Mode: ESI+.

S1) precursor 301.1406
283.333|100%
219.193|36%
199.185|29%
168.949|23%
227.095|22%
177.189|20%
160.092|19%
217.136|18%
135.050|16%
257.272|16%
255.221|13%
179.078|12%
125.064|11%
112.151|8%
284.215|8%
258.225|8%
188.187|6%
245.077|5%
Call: Ion formula probably C16H22NaO4+. This scan alone may not settle the call. tR 1773 s.

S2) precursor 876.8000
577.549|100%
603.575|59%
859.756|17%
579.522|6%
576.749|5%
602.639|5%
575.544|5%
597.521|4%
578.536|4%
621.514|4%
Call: Composition C55H106NO6+; not identified further. This scan alone may not settle the call. Much of the strong signal is not assigned to this ion. tR 1779 s.

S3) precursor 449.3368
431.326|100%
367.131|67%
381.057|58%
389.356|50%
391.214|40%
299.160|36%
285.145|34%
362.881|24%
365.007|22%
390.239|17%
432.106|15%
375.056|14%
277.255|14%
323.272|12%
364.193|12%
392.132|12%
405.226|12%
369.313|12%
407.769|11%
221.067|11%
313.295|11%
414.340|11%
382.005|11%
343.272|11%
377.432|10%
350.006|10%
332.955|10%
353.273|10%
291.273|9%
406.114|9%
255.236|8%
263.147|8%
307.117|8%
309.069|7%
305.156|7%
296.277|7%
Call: Ion formula probably C26H45N2O4+. Much of the strong signal is not assigned to this ion. tR 1780 s.

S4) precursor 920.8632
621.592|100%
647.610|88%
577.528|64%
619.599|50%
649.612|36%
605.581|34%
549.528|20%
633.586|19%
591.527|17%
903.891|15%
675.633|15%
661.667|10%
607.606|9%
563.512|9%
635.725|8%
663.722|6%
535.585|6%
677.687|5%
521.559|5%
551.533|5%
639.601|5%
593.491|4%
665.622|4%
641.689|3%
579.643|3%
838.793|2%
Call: Composition C58H114NO6+; not identified further. tR 1781 s.

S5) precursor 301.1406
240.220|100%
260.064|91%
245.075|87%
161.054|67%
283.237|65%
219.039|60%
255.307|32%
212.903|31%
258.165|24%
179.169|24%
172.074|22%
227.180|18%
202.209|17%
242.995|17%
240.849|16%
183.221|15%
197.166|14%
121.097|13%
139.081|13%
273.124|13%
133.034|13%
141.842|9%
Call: Ion formula probably C16H22NaO4+. This scan alone may not settle the call. tR 1783 s.

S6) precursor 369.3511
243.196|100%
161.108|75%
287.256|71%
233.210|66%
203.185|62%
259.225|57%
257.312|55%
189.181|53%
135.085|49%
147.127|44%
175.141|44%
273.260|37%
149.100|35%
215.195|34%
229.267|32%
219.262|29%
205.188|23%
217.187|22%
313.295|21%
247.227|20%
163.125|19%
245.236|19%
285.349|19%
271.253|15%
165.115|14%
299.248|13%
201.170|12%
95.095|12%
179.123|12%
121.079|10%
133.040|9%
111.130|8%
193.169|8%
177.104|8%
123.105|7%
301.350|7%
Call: Ion formula probably C27H45+. This scan alone may not settle the call. Much of the strong signal is not assigned to this ion. tR 1783 s.

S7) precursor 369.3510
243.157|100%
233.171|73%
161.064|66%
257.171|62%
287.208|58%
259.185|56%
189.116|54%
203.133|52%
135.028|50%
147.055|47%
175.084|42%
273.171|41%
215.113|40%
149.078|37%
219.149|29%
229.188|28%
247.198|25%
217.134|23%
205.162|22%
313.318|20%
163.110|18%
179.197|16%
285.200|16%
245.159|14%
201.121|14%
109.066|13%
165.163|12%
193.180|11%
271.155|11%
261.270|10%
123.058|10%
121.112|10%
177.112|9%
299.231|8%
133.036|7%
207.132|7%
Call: Composition C27H45+; not identified further. This scan alone may not settle the call. Much of the strong signal is not assigned to this ion. tR 1792 s.

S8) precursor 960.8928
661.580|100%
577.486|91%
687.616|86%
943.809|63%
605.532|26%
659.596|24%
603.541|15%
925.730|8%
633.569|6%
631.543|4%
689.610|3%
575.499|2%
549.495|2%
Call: Composition C61H118NO6+; not identified further. This scan alone may not settle the call. tR 1793 s.

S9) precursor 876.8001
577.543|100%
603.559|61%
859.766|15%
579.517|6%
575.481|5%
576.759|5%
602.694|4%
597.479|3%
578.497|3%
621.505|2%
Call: Ion formula probably C55H106NO6+. tR 1798 s.
Peaks: 603.559 = C39H73NO3+•

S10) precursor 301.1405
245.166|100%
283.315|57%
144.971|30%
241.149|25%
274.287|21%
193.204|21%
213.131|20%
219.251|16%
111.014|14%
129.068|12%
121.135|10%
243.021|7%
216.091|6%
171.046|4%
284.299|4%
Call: Ion formula probably C16H22NaO4+. This scan alone may not settle the call. tR 1800 s.

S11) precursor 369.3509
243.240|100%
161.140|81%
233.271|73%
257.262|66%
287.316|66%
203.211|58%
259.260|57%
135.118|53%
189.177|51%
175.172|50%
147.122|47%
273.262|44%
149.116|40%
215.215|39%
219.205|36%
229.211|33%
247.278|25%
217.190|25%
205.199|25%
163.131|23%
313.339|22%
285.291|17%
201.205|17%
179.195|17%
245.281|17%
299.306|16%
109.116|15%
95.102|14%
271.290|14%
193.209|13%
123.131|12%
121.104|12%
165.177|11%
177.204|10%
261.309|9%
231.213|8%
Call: Composition C27H45+; not identified further. This scan alone may not settle the call. Much of the strong signal is not assigned to this ion. tR 1801 s.

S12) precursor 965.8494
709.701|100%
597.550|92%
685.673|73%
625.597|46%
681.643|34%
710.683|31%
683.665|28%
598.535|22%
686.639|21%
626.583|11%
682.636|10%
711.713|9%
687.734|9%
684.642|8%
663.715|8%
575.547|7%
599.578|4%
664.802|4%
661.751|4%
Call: Ion formula probably C63H113O6+. This scan alone may not settle the call. tR 1806 s.

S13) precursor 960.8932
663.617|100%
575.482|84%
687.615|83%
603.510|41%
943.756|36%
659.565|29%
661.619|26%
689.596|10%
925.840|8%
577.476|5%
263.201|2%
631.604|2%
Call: Composition C61H118NO6+; not identified further. tR 1807 s.

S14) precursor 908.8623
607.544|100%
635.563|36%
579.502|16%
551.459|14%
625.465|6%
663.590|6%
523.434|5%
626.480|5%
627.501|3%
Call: Ion formula probably C57H114NO6+. Much of the strong signal is not assigned to this ion. tR 1808 s.

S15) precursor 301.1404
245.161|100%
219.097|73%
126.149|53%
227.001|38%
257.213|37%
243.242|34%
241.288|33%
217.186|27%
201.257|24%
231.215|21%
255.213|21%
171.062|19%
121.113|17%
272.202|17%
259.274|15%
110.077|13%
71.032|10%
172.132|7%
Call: Ion formula probably C16H22NaO4+. This scan alone may not settle the call. tR 1810 s.

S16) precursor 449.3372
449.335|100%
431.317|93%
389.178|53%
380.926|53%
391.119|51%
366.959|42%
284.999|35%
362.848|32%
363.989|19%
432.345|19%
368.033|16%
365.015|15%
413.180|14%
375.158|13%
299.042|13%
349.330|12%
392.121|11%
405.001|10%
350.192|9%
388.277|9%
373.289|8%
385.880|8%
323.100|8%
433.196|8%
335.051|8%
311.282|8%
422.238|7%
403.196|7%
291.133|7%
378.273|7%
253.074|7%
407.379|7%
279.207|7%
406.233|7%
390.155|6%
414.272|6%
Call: Ion formula probably C26H45N2O4+. This scan alone may not settle the call. Much of the strong signal is not assigned to this ion. tR 1817 s.

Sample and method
Organism: Homo sapiens
Instrument: LTQ Velos ETD
Method: LC-MS/MS lipidomics, positive mode
Material: blood plasma
Clinical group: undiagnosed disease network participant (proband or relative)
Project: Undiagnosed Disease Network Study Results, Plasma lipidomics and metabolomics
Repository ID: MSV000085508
